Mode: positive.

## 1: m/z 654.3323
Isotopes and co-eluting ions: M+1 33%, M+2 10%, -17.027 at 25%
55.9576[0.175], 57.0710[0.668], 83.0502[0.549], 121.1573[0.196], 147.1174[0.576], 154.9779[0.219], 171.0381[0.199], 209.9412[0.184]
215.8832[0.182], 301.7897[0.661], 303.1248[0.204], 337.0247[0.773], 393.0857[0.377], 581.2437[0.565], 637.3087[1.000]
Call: Tentative composition C33H54NO8P2+. A better scan would help confirm this. Eluted at 2.6 min. CE 40.

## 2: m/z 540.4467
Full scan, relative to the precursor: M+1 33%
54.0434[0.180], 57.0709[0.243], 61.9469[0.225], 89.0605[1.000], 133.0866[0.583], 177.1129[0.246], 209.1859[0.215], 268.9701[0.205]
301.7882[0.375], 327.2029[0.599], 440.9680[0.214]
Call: [M+NH4]+ of C28H58O8; a weak lead is CCCCCCCCCCCCCCOCCOCCOCCOCCOCCOCCOCCO or something close to it. Eluted at 2.6 min. CE 40.
Peaks:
57.0709: C4H9+
327.2029: C14H31O8+
Structure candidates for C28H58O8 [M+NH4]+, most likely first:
CCCCCCCCCCCCCCOCCOCCOCCOCCOCCOCCOCCO 0.57
other 0.43

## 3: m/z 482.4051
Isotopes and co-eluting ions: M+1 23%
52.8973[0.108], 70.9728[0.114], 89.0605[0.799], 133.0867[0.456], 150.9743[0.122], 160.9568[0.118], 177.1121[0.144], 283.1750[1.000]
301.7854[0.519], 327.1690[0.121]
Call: Composition C25H56NO7+; not identified further. A better scan would help confirm this. Eluted at 2.6 min. CE 40.

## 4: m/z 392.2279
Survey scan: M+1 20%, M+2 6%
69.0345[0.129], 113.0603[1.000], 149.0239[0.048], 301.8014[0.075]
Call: [M+NH4]+ of C18H30O8; a weak lead is C=C(C)C(=O)OCCOCCOCCOCCOCCOC(=O)C(=C)C or something close to it. Eluted at 2.6 min. CE 40.
Peaks:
69.0345: C4H5O+
113.0603: C6H9O2+
149.0239: C8H5O3+
Structure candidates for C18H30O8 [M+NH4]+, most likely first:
C=C(C)C(=O)OCCOCCOCCOCCOCCOC(=O)C(=C)C 0.37
other 0.63

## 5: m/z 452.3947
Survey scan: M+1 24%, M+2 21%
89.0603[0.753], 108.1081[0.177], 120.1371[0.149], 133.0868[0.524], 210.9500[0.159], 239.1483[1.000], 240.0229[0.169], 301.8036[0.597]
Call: Composition C24H54NO6+; not identified further. A better scan would help confirm this. Eluted at 2.6 min. CE 40.

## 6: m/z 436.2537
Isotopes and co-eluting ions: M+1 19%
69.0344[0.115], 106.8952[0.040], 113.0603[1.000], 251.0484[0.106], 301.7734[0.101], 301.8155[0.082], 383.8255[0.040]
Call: C20H38NO9+; most likely C20H34O9 as [M+NH4]+. No structure assigned. A better scan would help confirm this. Eluted at 2.6 min. CE 40.
Peaks:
69.0344: C4H5O+
113.0603: C6H9O2+
Structure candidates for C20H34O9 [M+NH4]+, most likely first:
C=C(C)C(=O)OCCOCCOCCOCCOCCOCCOC(=O)C(=C)C 0.44
other 0.56

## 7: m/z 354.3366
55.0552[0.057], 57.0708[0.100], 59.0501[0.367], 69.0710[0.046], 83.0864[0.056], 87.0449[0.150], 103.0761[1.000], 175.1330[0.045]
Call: Tentative composition C22H44NO2+. The spectrum may be mixed. Eluted at 2.6 min. CE 40.
Peaks:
55.0552: C4H7+
57.0708: C4H9+
59.0501: C3H7O+
69.0710: C5H9+
83.0864: C6H11+
87.0449: C4H7O2+
103.0761: C5H11O2+

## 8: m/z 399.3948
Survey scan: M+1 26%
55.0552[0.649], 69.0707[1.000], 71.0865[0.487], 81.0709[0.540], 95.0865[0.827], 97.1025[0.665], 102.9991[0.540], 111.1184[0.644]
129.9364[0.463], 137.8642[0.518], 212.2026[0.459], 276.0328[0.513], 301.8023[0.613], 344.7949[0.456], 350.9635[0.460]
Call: Tentative composition C24H51N2O2+. A better scan would help confirm this. Eluted at 2.7 min. CE 40.
Peaks:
55.0552: C4H7+
69.0707: C5H9+
71.0865: C5H11+
81.0709: C6H9+
95.0865: C7H11+
97.1025: C7H13+
111.1184: C8H15+
212.2026: C13H26NO+ (C11H25NO lost)

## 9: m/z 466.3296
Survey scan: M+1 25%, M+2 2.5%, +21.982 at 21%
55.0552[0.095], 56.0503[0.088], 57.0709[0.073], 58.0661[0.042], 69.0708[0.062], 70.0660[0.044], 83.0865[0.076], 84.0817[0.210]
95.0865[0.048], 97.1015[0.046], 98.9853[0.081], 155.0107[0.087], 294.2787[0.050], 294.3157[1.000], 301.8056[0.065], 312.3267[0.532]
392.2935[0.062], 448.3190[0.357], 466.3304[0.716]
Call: Composition C23H49NO6P+; not identified further. Eluted at 2.7 min. CE 40.

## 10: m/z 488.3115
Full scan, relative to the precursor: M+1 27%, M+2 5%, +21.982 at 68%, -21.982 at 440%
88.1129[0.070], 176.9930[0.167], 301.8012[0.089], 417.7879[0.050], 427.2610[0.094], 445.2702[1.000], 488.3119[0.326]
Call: Composition C23H48NNaO6P+; not identified further. Eluted at 2.7 min. CE 40.

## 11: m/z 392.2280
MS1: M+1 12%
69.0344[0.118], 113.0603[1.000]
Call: [M+NH4]+ of C18H30O8; a weak lead is C=C(C)C(=O)OCCOCCOCCOCCOCCOC(=O)C(=C)C or something close to it. Eluted at 2.7 min. CE 40.
Peaks:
69.0344: C4H5O+
113.0603: C6H9O2+
Structure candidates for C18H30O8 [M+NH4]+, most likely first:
C=C(C)C(=O)OCCOCCOCCOCCOCCOC(=O)C(=C)C 0.37
other 0.63

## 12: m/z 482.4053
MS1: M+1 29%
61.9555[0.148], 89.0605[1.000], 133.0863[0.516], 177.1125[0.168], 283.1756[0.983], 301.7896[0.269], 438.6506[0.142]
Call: C25H56NO7+; most likely C25H52O7 as [M+NH4]+. No structure assigned. Class: Organooxygen compounds. A better scan would help confirm this. Eluted at 2.7 min. CE 40.
Structure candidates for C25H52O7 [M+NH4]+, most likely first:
CCCCCCCCCCCCCOCCOCCOCCOCCOCCOCCO 0.23
CCCCCCCCCCCC(C)OCCOCCOCCOCCOCCOCCO (in silico) 0.05
other 0.72

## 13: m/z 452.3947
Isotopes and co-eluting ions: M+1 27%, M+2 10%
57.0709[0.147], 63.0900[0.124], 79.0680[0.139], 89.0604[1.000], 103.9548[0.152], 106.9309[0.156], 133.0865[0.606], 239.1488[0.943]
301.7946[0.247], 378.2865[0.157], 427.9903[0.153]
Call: Tentative composition C24H54NO6+. A better scan would help confirm this. Eluted at 2.7 min. CE 40.

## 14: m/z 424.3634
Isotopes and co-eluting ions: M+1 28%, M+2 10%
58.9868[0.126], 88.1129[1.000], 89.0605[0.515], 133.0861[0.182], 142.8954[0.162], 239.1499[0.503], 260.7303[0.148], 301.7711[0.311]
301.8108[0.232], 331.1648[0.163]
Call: Tentative composition C22H50NO6+. Class: Organooxygen compounds. Eluted at 2.7 min. CE 40.
Peaks:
239.1499: C10H23O6+ (C12H27N lost)

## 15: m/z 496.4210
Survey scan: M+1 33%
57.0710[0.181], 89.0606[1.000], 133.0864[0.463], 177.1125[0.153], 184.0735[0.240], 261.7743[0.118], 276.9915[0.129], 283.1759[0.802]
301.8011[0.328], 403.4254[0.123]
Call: C26H58NO7+; most likely C26H54O7 as [M+NH4]+. No structure assigned. Eluted at 2.7 min. CE 40.
Peaks:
57.0710: C4H9+
Structure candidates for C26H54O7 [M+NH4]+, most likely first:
3,6,9,12,15,18-Hexaoxadotriacontan-1-ol, CCCCCCCCCCCCCCOCCOCCOCCOCCOCCOCCO 0.30
CCCCCCCCCCCCC(C)OCCOCCOCCOCCOCCOCCO (in silico) 0.07
other 0.63

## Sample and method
Sample origin: Homo sapiens
Instrument: Thermo Q Exactive HF hybrid Orbitrap
Sample: material: A549 cells; treatment: mock infection (DMEM only); strain: A549; time: 4 days
Dataset: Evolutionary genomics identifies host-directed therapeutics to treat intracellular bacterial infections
